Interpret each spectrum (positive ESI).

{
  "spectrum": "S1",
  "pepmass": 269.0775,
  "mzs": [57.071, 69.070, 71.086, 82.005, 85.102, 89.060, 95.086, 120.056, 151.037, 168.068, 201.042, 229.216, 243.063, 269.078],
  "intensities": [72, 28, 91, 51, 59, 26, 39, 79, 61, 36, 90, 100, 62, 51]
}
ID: By mass alone: 120.056 C6H6N3+, 95.086 C7H11+, 89.060 C4H9O2+, 85.102 C6H13+, 71.086 C5H11+, 69.070 C5H9+. Formula: undetermined. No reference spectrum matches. Elutes at 35.9 min.

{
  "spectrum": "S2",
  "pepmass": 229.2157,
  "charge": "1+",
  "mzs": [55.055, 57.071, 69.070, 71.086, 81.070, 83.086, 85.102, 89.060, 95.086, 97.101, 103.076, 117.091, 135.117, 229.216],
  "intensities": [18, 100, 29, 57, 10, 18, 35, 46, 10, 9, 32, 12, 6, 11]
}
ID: [M+H]+ of C14H28O2; a weak lead is Myristic acid, CCCCCCCCCCCCCC(=O)O or something close to it. Class: Fatty Acyls. Elutes at 35.9 min.
Peak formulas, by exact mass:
  229.216: C14H29O2+ (precursor)
  117.091: C6H13O2+
  103.076: C5H11O2+
  97.101: C7H13+
  95.086: C7H11+
  85.102: C6H13+
  83.086: C6H11+
  81.070: C6H9+
  71.086: C5H11+
  69.070: C5H9+
  57.071: C4H9+
  55.055: C4H7+
Ranked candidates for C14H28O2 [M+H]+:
  Myristic acid, CCCCCCCCCCCCCC(=O)O, p=0.15
  not listed, p=0.85

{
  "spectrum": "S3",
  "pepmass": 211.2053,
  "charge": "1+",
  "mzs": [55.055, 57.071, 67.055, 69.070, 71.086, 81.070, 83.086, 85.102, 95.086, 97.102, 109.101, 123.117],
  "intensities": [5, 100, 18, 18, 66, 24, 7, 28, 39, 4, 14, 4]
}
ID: [M+H-H2O]+ of C14H28O2; a weak lead is Myristic acid, CCCCCCCCCCCCCC(=O)O or something close to it. Elutes at 35.9 min.
Peak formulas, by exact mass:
  109.101: C8H13+
  95.086: C7H11+
  85.102: C6H13+
  83.086: C6H11+
  81.070: C6H9+
  71.086: C5H11+
  69.070: C5H9+
  67.055: C5H7+
  57.071: C4H9+
  55.055: C4H7+
Ranked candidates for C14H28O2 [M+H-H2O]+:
  Myristic acid, CCCCCCCCCCCCCC(=O)O, p=0.34
  2-hydroxytetradecan-5-one, CCCCCCCCCC(=O)CCC(C)O, p=0.08
  1-hydroxytetradecan-4-one, CCCCCCCCCCC(=O)CCCO, p=0.05
  not listed, p=0.53

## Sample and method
This injection: method: carboxylic derivatization; run type: blank
Title: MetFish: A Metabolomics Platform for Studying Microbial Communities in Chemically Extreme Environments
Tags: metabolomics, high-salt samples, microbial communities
